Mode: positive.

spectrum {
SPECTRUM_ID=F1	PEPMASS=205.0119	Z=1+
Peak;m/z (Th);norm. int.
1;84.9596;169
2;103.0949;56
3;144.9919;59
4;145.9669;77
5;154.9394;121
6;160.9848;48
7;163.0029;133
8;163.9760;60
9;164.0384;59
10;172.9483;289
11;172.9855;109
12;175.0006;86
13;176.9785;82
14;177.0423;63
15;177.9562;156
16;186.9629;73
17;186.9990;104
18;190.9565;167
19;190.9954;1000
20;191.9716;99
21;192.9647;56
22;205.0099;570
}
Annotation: Likely inorganic or metal-containing ion. It comes off at 88 s.

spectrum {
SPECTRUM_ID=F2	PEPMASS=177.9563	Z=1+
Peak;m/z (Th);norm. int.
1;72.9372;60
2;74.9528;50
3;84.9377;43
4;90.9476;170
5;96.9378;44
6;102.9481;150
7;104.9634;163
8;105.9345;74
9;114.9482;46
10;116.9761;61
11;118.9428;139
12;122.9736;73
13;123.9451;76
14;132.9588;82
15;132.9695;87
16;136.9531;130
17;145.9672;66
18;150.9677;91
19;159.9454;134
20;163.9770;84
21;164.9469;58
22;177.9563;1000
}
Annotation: Likely inorganic or metal-containing ion. It comes off at 88 s.

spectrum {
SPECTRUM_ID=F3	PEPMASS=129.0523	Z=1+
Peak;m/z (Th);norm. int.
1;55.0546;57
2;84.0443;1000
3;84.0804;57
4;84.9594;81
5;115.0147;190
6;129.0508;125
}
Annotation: No annotation. It comes off at 87 s.

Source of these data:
Sample origin: Mus musculus
Instrument: Q Exactive HF
Run details: material: pancreatic islets
Dataset: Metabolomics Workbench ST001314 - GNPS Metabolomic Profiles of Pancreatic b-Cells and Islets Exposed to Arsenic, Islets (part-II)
Tags: GNPS, Metabolomics, Metabolomics Workbench
